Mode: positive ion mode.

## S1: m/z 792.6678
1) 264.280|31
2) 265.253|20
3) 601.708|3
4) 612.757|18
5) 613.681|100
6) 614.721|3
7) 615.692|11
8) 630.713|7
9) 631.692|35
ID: Composition C48H90NO7+; not identified further. A better scan would help confirm this. Some main peaks are unassigned, so the spectrum may be mixed. RT = 3649 s

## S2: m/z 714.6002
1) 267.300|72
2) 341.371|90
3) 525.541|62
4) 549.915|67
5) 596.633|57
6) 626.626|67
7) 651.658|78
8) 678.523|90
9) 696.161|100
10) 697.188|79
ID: Best ion formula, uncertain: C45H80NO5+. A better scan would help confirm this. RT = 3651 s

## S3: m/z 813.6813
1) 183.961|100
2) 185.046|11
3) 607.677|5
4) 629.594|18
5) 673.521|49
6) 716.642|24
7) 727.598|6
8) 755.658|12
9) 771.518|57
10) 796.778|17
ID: Best ion formula, uncertain: C47H94N2O6P+. A better scan would help confirm this. Some main peaks are unassigned, so the spectrum may be mixed. RT = 3651 s

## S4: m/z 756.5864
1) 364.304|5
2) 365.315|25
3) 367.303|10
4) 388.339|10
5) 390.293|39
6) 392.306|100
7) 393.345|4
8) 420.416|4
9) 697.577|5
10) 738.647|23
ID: Best ion formula, uncertain: C43H83NO7P+. Class: Glycerophospholipids. A better scan would help confirm this. Estimated probability 0.73. RT = 3653 s.
Fragment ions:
388.339 C22H46NO4+
365.315 C20H46O3P+

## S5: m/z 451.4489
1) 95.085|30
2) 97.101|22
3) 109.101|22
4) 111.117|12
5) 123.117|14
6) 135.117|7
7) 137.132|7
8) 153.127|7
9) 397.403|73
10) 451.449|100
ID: Ranked ion formulas (unconfirmed): C30H59O2+, score 0.88. If C30H59O2+: fragment formulas: 397.403 C26H53O2+, 153.127 C10H17O+, 137.132 C10H17+, 135.117 C10H15+, 123.117 C9H15+, 111.117 C8H15+, 109.101 C8H13+, 97.101 C7H13+, 95.085 C7H11+. RT = 3662 s

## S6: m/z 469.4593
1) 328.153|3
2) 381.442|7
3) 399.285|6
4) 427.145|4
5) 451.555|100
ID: Best ion formula, uncertain: C30H61O3+. A better scan would help confirm this. RT = 3663 s

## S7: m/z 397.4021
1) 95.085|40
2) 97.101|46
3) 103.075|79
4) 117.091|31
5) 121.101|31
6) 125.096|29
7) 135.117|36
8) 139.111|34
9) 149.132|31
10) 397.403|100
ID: Likely formula C26H52O2 ([M+H]+, ion C26H53O2+). Class: Fatty Acyls. Estimated probability 0.85. RT = 3663 s.
Fragment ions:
397.403 C26H53O2+ (precursor)
149.132 C11H17+
139.111 C9H15O+
135.117 C10H15+
125.096 C8H13O+
121.101 C9H13+
117.091 C6H13O2+
103.075 C5H11O2+
97.101 C7H13+
95.085 C7H11+
Chance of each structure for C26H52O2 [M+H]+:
Methyl pentacosanoate, CCCCCCCCCCCCCCCCCCCCCCCCC(=O)OC 11%
Ethyl tetracosanoate, CCCCCCCCCCCCCCCCCCCCCCCC(=O)OCC 4%
octyl octadecanoate, CCCCCCCCCCCCCCCCCC(=O)OCCCCCCCC 3%
something else 82%

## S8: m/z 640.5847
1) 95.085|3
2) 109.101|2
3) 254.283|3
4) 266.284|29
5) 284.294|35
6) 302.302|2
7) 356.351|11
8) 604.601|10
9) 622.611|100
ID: Composition C39H78NO5+; not identified further. Some main peaks are unassigned, so the spectrum may be mixed. RT = 3663 s

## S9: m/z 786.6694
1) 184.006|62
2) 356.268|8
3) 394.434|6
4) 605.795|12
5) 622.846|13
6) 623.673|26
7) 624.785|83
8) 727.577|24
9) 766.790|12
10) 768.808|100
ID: Best ion formula, uncertain: C46H90NO8+. The selected precursor is its M+2 isotope peak. RT = 3665 s

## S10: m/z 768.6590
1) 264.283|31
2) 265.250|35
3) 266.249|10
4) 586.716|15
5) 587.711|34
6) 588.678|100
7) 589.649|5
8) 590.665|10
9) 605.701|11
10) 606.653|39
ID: Best ion formula, uncertain: C46H88NO7+. The selected precursor is its M+2 isotope peak. RT = 3667 s

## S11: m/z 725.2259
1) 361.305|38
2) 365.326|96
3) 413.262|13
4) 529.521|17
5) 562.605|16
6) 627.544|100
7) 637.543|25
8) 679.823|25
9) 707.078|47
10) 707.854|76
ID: Best ion formula, uncertain: C33H41O18+. A better scan would help confirm this. Some main peaks are unassigned, so the spectrum may be mixed. RT = 3668 s

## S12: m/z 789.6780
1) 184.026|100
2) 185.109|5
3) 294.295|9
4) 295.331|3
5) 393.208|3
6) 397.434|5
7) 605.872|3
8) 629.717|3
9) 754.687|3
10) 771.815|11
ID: Best ion formula, uncertain: C45H94N2O6P+. A better scan would help confirm this. RT = 3670 s

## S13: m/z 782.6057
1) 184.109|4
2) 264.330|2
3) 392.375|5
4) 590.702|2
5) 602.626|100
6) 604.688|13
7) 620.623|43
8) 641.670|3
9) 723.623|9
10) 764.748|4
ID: Best ion formula, uncertain: C45H85NO7P+. A better scan would help confirm this. RT = 3676 s

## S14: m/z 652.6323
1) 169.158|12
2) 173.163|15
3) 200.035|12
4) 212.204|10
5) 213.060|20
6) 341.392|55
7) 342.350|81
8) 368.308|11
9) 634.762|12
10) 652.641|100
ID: Unknown. RT = 3679 s

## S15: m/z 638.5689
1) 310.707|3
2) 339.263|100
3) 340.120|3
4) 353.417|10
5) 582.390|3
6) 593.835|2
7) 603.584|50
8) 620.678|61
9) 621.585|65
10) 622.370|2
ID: Reads as inorganic or metal-containing ion. Estimated probability 0.80. RT = 3680 s

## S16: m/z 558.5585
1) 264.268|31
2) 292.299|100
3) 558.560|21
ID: Likely formula C38H75NO3 ([M+H-2H2O]+, ion C38H72NO+). Estimated probability 0.79. RT = 3681 s.
Fragment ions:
558.560 C38H72NO+ (precursor)
292.299 C20H38N+
264.268 C18H34N+

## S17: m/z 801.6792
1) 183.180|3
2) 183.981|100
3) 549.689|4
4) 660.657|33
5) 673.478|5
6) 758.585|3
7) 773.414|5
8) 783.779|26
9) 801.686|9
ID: Best ion formula, uncertain: C46H94N2O6P+. RT = 3683 s

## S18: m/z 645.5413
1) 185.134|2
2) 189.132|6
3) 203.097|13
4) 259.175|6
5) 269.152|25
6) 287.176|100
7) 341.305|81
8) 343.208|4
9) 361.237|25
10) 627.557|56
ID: Best ion formula, uncertain: C41H73O5+. Some main peaks are unassigned, so the spectrum may be mixed. RT = 3683 s

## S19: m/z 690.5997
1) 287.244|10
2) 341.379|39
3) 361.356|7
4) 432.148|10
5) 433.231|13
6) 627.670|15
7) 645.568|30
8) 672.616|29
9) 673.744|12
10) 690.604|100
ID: Best ion formula, uncertain: C43H80NO5+. RT = 3684 s

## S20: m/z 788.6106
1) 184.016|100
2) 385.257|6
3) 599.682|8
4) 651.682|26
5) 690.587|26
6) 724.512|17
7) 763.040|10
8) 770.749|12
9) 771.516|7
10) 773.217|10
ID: A weak lead: PC 36:1, C44H86NO8P, [M+H]+. A better scan would help confirm this. Estimated probability 0.66. RT = 3685 s.
Fragment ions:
184.016 C7H7NO3P+

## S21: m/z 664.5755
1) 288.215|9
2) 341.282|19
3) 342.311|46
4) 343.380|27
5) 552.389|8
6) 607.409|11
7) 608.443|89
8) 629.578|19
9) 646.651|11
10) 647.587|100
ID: Best ion formula, uncertain: C41H76NO5+. The selected precursor is its M+2 isotope peak. RT = 3687 s

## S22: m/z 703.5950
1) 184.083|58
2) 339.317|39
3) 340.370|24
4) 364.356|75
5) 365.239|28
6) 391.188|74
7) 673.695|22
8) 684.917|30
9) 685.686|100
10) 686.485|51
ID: Best ion formula, uncertain: C43H79N2O5+. Another ion of the same compound would help confirm this. RT = 3687 s

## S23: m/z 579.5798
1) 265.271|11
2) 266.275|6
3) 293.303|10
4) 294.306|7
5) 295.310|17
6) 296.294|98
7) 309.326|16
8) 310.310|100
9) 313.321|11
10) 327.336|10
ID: Likely N-[2-(heptadecanoylamino)ethyl]octadecanamide, CCCCCCCCCCCCCCCCCC(=O)NCCNC(=O)CCCCCCCCCCCCCCCC or a close isomer (C37H74N2O2, [M+H]+). Class: Fatty Acyls. Estimated probability 0.73. RT = 3687 s.
Fragment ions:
327.336 C20H43N2O+
313.321 C19H41N2O+
310.310 C20H40NO+
309.326 C20H41N2+
296.294 C19H38NO+
295.310 C19H39N2+
Chance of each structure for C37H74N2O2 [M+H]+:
N-[2-(heptadecanoylamino)ethyl]octadecanamide, CCCCCCCCCCCCCCCCCC(=O)NCCNC(=O)CCCCCCCCCCCCCCCC 73%
something else 27%

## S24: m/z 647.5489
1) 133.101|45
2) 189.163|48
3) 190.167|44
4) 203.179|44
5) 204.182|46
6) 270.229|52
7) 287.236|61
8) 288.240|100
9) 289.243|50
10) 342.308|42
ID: Best ion formula, uncertain: C41H73O5+. The selected precursor is its M+2 isotope peak. Estimated probability 0.62. RT = 3691 s

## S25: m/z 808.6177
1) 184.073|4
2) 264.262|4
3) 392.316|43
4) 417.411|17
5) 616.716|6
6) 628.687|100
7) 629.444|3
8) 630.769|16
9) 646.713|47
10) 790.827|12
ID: Composition C47H87NO7P+; not identified further. A better scan would help confirm this. Some main peaks are unassigned, so the spectrum may be mixed. RT = 3695 s

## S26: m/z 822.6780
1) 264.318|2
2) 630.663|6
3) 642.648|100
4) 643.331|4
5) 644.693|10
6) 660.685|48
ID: Composition C49H92NO8+; not identified further. A better scan would help confirm this. RT = 3695 s

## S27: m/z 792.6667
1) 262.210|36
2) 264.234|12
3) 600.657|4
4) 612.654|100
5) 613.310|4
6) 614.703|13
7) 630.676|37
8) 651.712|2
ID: Probably HexCer 42:2;O2, C48H91NO8, as [M+H-H2O]+. Estimated probability 0.77. RT = 3697 s

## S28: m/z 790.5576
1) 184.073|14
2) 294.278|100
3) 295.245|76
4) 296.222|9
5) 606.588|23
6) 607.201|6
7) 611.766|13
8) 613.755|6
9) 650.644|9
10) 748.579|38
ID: A weak lead: PC 34:2;O2, C42H81NO10P, [M]+. RT = 3703 s

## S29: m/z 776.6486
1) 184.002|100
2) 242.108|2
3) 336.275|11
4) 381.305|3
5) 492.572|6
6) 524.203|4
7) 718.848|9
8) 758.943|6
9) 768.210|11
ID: Best ion formula, uncertain: C44H91NO7P+. RT = 3713 s

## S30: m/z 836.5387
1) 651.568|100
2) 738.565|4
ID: Composition C46H79NO10P+; not identified further. Class: Glycerophospholipids. A better scan would help confirm this. Estimated probability 0.97. RT = 3714 s.
Fragment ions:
651.568 C44H75O3+ loss of C2H4NO7P

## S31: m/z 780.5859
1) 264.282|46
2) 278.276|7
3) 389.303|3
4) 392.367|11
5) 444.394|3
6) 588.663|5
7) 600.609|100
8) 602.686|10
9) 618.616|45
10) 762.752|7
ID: Probably PE 40:3, C45H84NO8P, as [M+H-H2O]+. Estimated probability 0.71. RT = 3722 s.
Fragment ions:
618.616 C41H80NO2+ loss of C4H3O5P
600.609 C41H78NO+ loss of C4H5O6P

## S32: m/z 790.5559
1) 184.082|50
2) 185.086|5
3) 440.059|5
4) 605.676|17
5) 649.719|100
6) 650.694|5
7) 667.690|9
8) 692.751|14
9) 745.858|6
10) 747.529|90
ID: Composition C42H81NO10P+; not identified further. A better scan would help confirm this. Some main peaks are unassigned, so the spectrum may be mixed. RT = 3729 s

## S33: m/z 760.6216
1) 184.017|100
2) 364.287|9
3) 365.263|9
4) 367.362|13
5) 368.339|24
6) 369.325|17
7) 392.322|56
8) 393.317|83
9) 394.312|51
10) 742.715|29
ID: Best ion formula, uncertain: C43H87NO7P+. A better scan would help confirm this. RT = 3737 s

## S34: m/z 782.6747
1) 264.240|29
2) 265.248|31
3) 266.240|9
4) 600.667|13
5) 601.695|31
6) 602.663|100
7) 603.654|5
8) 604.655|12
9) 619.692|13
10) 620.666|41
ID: Best ion formula, uncertain: C47H90NO7+. The selected precursor is its M+2 isotope peak. RT = 3738 s

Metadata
Organism or sample type: Mus musculus
MS platform: LTQ Orbitrap Velos
Time: 2 days
Extract: MPLEx chloroform/methanol, lipid phase
Method: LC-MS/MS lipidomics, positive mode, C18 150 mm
Treatment: mock (PBS)
Strain: C57BL/6J
Material: brain cortex
Title: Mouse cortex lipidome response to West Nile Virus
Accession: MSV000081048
